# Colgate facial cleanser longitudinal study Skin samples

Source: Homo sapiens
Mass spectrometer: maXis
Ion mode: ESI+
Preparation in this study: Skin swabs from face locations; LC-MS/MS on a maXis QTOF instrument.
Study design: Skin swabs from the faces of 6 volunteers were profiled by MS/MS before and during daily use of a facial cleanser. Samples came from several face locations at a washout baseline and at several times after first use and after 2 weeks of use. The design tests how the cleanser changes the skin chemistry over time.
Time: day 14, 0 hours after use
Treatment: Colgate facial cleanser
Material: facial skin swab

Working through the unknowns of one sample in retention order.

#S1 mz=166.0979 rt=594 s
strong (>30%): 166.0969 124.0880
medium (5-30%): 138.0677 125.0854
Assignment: Ion formula probably C8H12N3O+. This scan alone may not settle the call.

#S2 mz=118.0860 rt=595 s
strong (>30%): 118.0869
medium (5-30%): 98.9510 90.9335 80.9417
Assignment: Ion formula probably C5H12NO2+. This scan alone may not settle the call.

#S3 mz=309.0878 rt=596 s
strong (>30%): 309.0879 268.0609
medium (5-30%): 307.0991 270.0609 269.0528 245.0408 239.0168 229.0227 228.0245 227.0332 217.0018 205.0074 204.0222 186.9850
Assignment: Ion formula probably C17H14ClN4+. This scan alone may not settle the call.
Peaks:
- 268.0609 C15H11ClN3+ (C2H3N lost)
- 309.0879 C17H14ClN4+ precursor

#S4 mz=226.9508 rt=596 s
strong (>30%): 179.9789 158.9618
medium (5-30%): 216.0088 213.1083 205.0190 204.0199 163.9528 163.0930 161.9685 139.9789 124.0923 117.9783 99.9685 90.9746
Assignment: Reads as inorganic or metal-containing ion. This scan alone may not settle the call.

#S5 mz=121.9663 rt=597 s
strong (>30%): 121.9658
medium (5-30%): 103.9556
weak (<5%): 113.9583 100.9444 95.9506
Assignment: Reads as inorganic or metal-containing ion.

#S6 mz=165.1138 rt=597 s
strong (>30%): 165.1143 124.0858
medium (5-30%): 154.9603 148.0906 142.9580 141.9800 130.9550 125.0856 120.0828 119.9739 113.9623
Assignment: Ion formula C8H13N4+; adduct and structure open. This scan alone may not settle the call.

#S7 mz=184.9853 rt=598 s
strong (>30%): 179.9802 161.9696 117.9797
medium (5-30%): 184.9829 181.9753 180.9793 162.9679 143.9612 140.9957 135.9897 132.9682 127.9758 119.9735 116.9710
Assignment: Reads as inorganic or metal-containing ion.

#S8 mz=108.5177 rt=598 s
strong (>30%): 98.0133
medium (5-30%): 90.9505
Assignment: Reads as inorganic or metal-containing ion. This scan alone may not settle the call.

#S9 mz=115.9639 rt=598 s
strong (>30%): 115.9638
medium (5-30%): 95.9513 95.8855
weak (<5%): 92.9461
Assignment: Reads as inorganic or metal-containing ion. This scan alone may not settle the call.

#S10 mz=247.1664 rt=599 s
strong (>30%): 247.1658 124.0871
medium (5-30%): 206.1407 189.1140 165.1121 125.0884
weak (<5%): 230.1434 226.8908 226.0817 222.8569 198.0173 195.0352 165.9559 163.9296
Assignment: Ion formula probably C12H19N6+.
Peaks:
- 124.0871 C6H10N3+ (C6H9N3 lost)
- 165.1121 C8H13N4+ (C4H6N2 lost)
- 189.1140 C10H13N4+ (C2H6N2 lost)
- 206.1407 C10H16N5+ (C2H3N lost)
- 247.1658 C12H19N6+ precursor

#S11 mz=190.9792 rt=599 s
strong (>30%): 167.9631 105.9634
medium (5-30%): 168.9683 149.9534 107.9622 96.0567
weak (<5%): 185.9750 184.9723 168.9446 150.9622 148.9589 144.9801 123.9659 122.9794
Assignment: Reads as inorganic or metal-containing ion.

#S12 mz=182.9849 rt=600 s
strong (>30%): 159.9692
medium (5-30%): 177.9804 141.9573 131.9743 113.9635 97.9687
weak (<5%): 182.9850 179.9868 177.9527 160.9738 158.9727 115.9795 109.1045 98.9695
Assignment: Reads as inorganic or metal-containing ion.
